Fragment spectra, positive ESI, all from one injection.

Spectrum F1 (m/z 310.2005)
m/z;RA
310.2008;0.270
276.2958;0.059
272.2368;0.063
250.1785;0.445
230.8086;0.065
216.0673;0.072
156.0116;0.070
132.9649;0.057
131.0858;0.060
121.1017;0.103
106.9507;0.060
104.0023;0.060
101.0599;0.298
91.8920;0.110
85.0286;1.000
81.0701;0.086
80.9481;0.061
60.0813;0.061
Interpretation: Tentative composition C17H28NO4+. This scan alone may not settle the call. (p = 0.55). RT 202 s.
Peak formulas, by exact mass: m/z 60.0813 C3H10N+ | m/z 81.0701 C6H9+ | m/z 85.0286 C4H5O2+ | m/z 101.0599 C5H9O2+ | m/z 121.1017 C9H13+ | m/z 131.0858 C10H11+ | m/z 310.2008 C17H28NO4+ precursor

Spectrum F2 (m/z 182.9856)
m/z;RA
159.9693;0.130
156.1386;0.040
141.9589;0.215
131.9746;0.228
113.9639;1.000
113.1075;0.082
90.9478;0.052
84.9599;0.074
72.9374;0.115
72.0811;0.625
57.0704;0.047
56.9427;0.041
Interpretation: Likely iron adduct ion: FeC5H7N2O2+. (p = 0.82). RT 205 s.

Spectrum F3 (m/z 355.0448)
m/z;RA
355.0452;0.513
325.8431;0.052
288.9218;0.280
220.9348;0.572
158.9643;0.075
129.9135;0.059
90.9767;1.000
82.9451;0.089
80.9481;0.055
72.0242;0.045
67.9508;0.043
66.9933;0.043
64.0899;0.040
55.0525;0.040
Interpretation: Likely inorganic or metal-containing ion. (p = 0.80). RT 205 s.

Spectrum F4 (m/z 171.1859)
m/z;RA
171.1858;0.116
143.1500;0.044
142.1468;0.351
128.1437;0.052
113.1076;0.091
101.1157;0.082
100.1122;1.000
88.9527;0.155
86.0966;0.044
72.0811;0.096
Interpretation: Ion C10H23N2+, likely [M+H]+ of C10H22N2; structure open. (p = 0.89). RT 207 s.
Peak formulas, by exact mass: m/z 72.0811 C4H10N+ | m/z 86.0966 C5H12N+ | m/z 100.1122 C6H14N+ | m/z 113.1076 C6H13N2+ | m/z 128.1437 C8H18N+ | m/z 171.1858 C10H23N2+ precursor
Possible structures for C10H22N2 [M+H]+ (probability): N,N,N',N'-tetraethylethene-1,2-diamine, CCN(C=CN(CC)CC)CC 17% | something else 83%

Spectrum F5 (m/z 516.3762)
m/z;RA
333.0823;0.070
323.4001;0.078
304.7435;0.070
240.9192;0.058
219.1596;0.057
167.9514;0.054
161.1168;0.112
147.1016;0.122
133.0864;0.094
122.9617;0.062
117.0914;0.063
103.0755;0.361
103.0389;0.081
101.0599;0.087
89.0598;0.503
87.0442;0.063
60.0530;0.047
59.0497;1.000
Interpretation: Small ions: 147.1016 C7H15O3+, 133.0864 C6H13O3+, 117.0914 C6H13O2+, 103.0755 C5H11O2+, 103.0389 C4H7O3+, 101.0599 C5H9O2+, 89.0598 C4H9O2+, 87.0442 C4H7O2+, 59.0497 C3H7O+. Possible markers: 89.0598 (polyethylene glycol unit). RT 210 s.

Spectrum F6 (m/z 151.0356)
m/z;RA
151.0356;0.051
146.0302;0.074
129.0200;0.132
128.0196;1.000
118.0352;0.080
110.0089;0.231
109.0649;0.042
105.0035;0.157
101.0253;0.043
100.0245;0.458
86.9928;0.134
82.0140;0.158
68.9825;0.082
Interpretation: Likely magnesium adduct ion: MgC5H7N2O2+. (p = 0.79). RT 210 s.

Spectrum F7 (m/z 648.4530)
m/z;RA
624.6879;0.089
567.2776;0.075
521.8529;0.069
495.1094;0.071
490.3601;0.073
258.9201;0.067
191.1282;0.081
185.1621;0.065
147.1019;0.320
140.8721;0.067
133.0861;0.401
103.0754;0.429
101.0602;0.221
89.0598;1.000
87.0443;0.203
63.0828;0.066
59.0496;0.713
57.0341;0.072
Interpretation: Ion C30H66NO13+, likely [M+NH4]+ of C30H62O13; structure open. Class: Organooxygen compounds. (p = 0.83). RT 214 s.
Peak formulas, by exact mass: m/z 57.0341 C3H5O+ | m/z 59.0496 C3H7O+ | m/z 87.0443 C4H7O2+ | m/z 89.0598 C4H9O2+ | m/z 101.0602 C5H9O2+ | m/z 103.0754 C5H11O2+ | m/z 133.0861 C6H13O3+ | m/z 147.1019 C7H15O3+ | m/z 191.1282 C9H19O4+

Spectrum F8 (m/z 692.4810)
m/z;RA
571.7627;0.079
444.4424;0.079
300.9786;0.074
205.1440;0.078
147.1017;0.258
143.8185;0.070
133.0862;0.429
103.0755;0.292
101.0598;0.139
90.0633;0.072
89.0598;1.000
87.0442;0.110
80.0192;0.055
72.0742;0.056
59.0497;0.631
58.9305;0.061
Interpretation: Ion C32H70NO14+, likely [M+NH4]+ of C32H66O14; structure open. Class: Organooxygen compounds. (p = 0.72). RT 216 s.
Peak formulas, by exact mass: m/z 59.0497 C3H7O+ | m/z 87.0442 C4H7O2+ | m/z 89.0598 C4H9O2+ | m/z 101.0598 C5H9O2+ | m/z 103.0755 C5H11O2+ | m/z 133.0862 C6H13O3+ | m/z 147.1017 C7H15O3+ | m/z 205.1440 C10H21O4+ | m/z 444.4424 C27H58NO3+

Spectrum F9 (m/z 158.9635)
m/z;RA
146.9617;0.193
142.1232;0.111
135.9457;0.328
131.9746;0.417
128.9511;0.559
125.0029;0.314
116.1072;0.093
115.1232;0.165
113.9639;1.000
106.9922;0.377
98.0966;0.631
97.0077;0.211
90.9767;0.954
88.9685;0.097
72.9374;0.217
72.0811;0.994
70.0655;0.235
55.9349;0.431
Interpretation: Not annotated. RT 216 s.

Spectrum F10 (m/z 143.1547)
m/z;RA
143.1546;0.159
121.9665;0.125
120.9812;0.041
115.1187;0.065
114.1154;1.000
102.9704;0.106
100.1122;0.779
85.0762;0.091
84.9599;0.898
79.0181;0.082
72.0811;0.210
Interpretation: Ion C8H19N2+, likely [M+H]+ of C8H18N2; structure open. (p = 0.75). RT 217 s.
Peak formulas, by exact mass: m/z 72.0811 C4H10N+ | m/z 85.0762 C4H9N2+ | m/z 100.1122 C6H14N+ | m/z 143.1546 C8H19N2+ precursor

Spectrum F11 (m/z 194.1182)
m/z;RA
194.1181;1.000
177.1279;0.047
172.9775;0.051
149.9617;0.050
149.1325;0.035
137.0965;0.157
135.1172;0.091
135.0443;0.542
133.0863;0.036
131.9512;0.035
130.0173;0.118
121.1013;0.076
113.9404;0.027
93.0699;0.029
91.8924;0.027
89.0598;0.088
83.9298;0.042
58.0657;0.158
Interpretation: Ion C11H16NO2+, likely [M+H]+ of C11H15NO2; structure open. (p = 0.77). RT 218 s.
Peak formulas, by exact mass: m/z 58.0657 C3H8N+ | m/z 93.0699 C7H9+ | m/z 121.1013 C9H13+ | m/z 135.0443 C8H7O2+ | m/z 135.1172 C10H15+ | m/z 137.0965 C9H13O+ | m/z 194.1181 C11H16NO2+ precursor

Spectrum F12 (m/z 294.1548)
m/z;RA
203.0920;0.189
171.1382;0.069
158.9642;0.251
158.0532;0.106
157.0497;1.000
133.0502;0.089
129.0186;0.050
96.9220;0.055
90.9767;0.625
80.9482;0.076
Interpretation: Likely Triethyl citrate, CCOC(=O)CC(O)(CC(=O)OCC)C(=O)OCC (C12H20O7, [M+NH4]+). Class: Carboxylic acids and derivatives. (p = 0.89). RT 220 s.
Peak formulas, by exact mass: m/z 129.0186 C5H5O4+ | m/z 133.0502 C5H9O4+ | m/z 157.0497 C7H9O4+ | m/z 171.1382 C10H19O2+ | m/z 203.0920 C9H15O5+
Possible structures for C12H20O7 [M+NH4]+ (probability): Triethyl citrate, CCOC(=O)CC(O)(CC(=O)OCC)C(=O)OCC 89% | something else 11%

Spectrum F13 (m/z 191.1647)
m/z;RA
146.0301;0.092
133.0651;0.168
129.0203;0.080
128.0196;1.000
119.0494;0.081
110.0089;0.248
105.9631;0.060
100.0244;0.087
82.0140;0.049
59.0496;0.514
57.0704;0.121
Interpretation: Ion C10H23O3+, likely [M+H]+ of C10H22O3; structure open. Some main peaks are unassigned, so the spectrum may be mixed. RT 220 s.

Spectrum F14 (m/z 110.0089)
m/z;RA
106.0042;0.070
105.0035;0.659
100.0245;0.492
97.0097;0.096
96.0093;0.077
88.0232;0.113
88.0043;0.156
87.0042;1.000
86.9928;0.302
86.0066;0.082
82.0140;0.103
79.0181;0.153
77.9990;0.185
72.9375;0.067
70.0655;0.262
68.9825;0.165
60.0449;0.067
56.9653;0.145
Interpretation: Likely magnesium adduct ion: MgC3H4NO2+. (p = 0.94). RT 221 s.

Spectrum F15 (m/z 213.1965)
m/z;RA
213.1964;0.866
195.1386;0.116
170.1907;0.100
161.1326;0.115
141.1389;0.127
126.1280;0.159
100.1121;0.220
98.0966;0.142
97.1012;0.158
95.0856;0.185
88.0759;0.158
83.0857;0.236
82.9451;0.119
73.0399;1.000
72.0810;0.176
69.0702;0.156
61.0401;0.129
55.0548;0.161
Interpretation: Ion C12H25N2O+, likely [M+H]+ of C12H24N2O; structure open. (p = 0.85). RT 222 s.
Peak formulas, by exact mass: m/z 55.0548 C4H7+ | m/z 69.0702 C5H9+ | m/z 72.0810 C4H10N+ | m/z 73.0399 C2H5N2O+ | m/z 83.0857 C6H11+ | m/z 88.0759 C4H10NO+ | m/z 95.0856 C7H11+ | m/z 97.1012 C7H13+ | m/z 98.0966 C6H12N+ | m/z 100.1121 C6H14N+ | m/z 126.1280 C8H16N+ | m/z 141.1389 C8H17N2+ | m/z 170.1907 C11H24N+ | m/z 213.1964 C12H25N2O+ precursor

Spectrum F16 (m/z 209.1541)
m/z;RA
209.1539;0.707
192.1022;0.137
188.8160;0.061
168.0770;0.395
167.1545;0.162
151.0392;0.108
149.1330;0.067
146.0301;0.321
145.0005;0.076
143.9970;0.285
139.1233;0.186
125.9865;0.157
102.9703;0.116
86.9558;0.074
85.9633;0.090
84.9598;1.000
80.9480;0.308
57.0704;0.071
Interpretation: Tentative composition C13H21O2+. This scan alone may not settle the call. Some main peaks are unassigned, so the spectrum may be mixed. RT 225 s.

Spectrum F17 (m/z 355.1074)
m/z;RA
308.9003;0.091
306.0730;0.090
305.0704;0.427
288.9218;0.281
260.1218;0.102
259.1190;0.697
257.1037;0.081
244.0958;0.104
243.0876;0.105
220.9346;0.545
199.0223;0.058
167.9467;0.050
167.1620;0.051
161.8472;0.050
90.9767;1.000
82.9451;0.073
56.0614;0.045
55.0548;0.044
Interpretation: The ion is C14H19N4O5S+. This scan alone may not settle the call. Some main peaks are unassigned, so the spectrum may be mixed. RT 226 s.

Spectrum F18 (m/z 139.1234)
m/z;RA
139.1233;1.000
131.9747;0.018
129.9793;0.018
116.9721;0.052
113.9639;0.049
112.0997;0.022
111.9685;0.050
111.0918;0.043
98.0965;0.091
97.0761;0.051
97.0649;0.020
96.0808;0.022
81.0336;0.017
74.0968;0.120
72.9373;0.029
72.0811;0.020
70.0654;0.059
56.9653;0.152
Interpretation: Tentative composition C8H15N2+. This spectrum alone may not be enough to confirm it. (p = 0.73). RT 226 s.
Peak formulas, by exact mass: m/z 70.0654 C4H8N+ | m/z 72.0811 C4H10N+ | m/z 74.0968 C4H12N+ | m/z 96.0808 C6H10N+ | m/z 97.0761 C5H9N2+ | m/z 98.0965 C6H12N+ | m/z 111.0918 C6H11N2+ | m/z 139.1233 C8H15N2+ precursor

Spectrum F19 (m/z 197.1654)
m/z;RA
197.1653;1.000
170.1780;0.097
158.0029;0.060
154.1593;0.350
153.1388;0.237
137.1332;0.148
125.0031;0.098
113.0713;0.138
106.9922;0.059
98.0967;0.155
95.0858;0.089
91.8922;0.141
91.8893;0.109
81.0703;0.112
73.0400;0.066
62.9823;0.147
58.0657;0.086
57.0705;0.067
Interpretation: Tentative composition C11H21N2O+. (p = 0.70). RT 227 s.
Peak formulas, by exact mass: m/z 57.0705 C4H9+ | m/z 58.0657 C3H8N+ | m/z 73.0400 C2H5N2O+ | m/z 81.0703 C6H9+ | m/z 95.0858 C7H11+ | m/z 98.0967 C6H12N+ | m/z 113.0713 C5H9N2O+ | m/z 137.1332 C10H17+ | m/z 153.1388 C9H17N2+ | m/z 154.1593 C10H20N+ | m/z 197.1653 C11H21N2O+ precursor
Possible structures for C11H20N2O [M+H]+ (probability): CC(C)=CCCC(C)=CCNC(N)=O (in silico) 15% | something else 85%

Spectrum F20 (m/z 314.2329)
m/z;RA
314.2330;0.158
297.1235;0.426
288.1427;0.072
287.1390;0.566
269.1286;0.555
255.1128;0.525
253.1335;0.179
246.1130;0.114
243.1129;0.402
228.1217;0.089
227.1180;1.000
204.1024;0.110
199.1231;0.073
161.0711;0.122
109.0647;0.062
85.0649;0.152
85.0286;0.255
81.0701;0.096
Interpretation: Tentative composition C17H32NO4+. Some main peaks are unassigned, so the spectrum may be mixed. RT 230 s.

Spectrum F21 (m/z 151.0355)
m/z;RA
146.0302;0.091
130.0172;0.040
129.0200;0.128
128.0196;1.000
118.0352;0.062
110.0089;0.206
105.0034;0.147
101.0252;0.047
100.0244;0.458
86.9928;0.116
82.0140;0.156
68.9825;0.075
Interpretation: Likely magnesium adduct ion: MgC5H7N2O2+. (p = 0.79). RT 231 s.

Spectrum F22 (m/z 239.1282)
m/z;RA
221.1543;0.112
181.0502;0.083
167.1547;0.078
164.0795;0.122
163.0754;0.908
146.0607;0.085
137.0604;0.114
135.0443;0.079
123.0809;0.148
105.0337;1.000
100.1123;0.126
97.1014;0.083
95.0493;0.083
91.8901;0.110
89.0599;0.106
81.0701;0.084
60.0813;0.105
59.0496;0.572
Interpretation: Ion C13H19O4+, likely [M+H]+ of C13H18O4; structure open. (p = 0.89). RT 232 s.
Peak formulas, by exact mass: m/z 59.0496 C3H7O+ | m/z 81.0701 C6H9+ | m/z 89.0599 C4H9O2+ | m/z 95.0493 C6H7O+ | m/z 97.1014 C7H13+ | m/z 105.0337 C7H5O+ | m/z 123.0809 C8H11O+ | m/z 135.0443 C8H7O2+ | m/z 137.0604 C8H9O2+ | m/z 163.0754 C10H11O2+ | m/z 181.0502 C9H9O4+

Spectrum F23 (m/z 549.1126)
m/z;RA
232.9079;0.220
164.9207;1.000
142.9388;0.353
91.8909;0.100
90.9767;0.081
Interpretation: Likely inorganic or metal-containing ion. (p = 0.80). RT 233 s.

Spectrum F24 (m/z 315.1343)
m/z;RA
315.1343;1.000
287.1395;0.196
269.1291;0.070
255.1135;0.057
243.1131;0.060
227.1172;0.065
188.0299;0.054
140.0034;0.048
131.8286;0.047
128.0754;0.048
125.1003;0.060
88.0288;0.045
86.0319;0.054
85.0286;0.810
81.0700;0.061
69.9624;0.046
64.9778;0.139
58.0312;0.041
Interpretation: Ion C17H19N2O4+, likely [M+H]+ of C17H18N2O4; structure open. (p = 0.71). RT 234 s.
Peak formulas, by exact mass: m/z 81.0700 C6H9+ | m/z 85.0286 C4H5O2+ | m/z 243.1131 C14H15N2O2+ | m/z 255.1135 C15H15N2O2+ | m/z 269.1291 C16H17N2O2+ | m/z 287.1395 C16H19N2O3+ | m/z 315.1343 C17H19N2O4+ precursor
Possible structures for C17H18N2O4 [M+H]+ (probability): COC(=O)c1cnn(CCC2(C)OC=CO2)c1-c1ccccc1 8% | COC(=O)c1cn(CCC2(C)OC=CO2)nc1-c1ccccc1 7% | something else 85%

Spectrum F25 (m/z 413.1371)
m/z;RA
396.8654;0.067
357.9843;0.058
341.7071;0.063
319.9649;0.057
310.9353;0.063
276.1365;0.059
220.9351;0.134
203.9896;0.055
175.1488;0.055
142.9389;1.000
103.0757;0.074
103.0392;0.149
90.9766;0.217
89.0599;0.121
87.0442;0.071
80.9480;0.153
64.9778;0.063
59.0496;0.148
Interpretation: Small ions: 103.0757 C5H11O2+, 103.0392 C4H7O3+, 89.0599 C4H9O2+, 87.0442 C4H7O2+, 59.0496 C3H7O+. RT 235 s.

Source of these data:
Organism: Homo sapiens
Acquired on: Q Exactive
Material: serum
Study: U19 T1000 Serum Untargeted Metabolomics
Repository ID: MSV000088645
